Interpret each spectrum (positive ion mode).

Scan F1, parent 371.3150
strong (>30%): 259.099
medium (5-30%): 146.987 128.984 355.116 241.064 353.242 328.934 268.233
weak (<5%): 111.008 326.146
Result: Ion formula C22H43O4+; adduct and structure open. A better scan would help confirm this. Much of the strong signal is not assigned to this ion. Retention 307 s.

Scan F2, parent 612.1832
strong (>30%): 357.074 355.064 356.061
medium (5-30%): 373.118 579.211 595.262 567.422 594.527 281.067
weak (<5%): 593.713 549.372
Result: Likely siloxane background ion. A better scan would help confirm this. Estimated probability 0.93. Retention 386 s.

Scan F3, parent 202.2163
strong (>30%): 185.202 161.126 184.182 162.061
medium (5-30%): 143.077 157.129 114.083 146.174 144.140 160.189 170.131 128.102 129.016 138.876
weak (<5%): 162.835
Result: Tentative composition C12H28NO+. Much of the strong signal is not assigned to this ion. Retention 329 s.

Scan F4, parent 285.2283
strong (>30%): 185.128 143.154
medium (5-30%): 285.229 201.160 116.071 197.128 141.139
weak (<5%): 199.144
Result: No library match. Formula candidates: C14H29N4O2+ 0.77. The first would be C14H28N4O2 as [M+H]+. Under C14H29N4O2+: peaks explained: 201.160 C10H21N2O2+, 199.144 C10H19N2O2+, 197.128 C10H17N2O2+, 185.128 C9H17N2O2+, 143.154 C8H19N2+, 141.139 C8H17N2+, 116.071 C5H10NO2+. Retention 264 s.

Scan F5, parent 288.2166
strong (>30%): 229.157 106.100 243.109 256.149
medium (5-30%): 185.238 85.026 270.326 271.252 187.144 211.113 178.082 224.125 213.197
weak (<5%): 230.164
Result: Tentative composition C15H30NO4+. Much of the strong signal is not assigned to this ion. Retention 268 s.

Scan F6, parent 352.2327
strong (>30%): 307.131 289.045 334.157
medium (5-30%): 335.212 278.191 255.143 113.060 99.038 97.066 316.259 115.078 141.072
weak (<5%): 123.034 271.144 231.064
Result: Tentative composition C16H34NO7+. This spectrum alone may not be enough to confirm it. Much of the strong signal is not assigned to this ion. Retention 325 s.

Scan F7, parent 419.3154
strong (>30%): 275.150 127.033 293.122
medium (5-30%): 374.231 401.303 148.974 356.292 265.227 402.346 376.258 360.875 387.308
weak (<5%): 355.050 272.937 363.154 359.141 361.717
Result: Tentative composition C26H43O4+. Much of the strong signal is not assigned to this ion. Retention 438 s.

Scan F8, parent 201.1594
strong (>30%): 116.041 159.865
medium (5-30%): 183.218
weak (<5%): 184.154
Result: Tentative composition C10H21N2O2+. Much of the strong signal is not assigned to this ion. Retention 266 s.

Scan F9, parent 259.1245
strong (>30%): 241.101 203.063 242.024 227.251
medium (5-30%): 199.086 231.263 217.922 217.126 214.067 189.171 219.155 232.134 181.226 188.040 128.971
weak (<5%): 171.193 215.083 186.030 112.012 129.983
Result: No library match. No formula scored well. Losses from the precursor: C2H7N to 214.067, C4H8 to 203.063. Retention 430 s.

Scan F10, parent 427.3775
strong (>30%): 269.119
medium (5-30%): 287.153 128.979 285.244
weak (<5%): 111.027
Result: Ion formula C26H51O4+; adduct and structure open. A better scan would help confirm this. Much of the strong signal is not assigned to this ion. Retention 275 s.

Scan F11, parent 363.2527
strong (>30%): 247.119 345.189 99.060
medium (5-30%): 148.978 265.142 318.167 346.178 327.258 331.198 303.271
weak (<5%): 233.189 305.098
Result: Tentative composition C22H35O4+. Much of the strong signal is not assigned to this ion. Retention 370 s.

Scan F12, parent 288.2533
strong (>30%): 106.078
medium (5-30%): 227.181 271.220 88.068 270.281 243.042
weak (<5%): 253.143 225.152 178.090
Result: Ion formula C16H34NO3+; adduct and structure open. Class: Fatty Acyls. A better scan would help confirm this. Estimated probability 0.98. Retention 360 s.
Annotated peaks: 106.078 = C8H10+•

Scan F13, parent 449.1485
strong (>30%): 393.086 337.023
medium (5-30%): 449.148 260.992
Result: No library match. Formula candidates: C20H25N4O6S+ 0.33. Losses from the precursor: C4H8 to 393.086. Retention 344 s.

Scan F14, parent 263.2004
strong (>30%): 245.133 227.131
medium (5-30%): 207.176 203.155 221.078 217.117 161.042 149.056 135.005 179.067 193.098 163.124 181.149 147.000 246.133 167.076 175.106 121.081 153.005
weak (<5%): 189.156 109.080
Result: Ion formula C17H27O2+; adduct and structure open. A better scan would help confirm this. Much of the strong signal is not assigned to this ion. Retention 351 s.

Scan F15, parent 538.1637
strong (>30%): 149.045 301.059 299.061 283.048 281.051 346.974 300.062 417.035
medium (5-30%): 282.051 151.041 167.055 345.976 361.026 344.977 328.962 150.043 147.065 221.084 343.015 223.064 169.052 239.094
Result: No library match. No formula scored well. Fragments with one fitting formula: 149.045 C5H9O5+. Retention 341 s.

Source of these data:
Species: Mus musculus
Mass spectrometer: LTQ Orbitrap Velos Pro
Time: 1 days
Material: lung
Method: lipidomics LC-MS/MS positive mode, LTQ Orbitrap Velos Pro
Project: Mouse lung lipidomics response to a wild type infectious clone of H7N9 Influenza virus and mutants
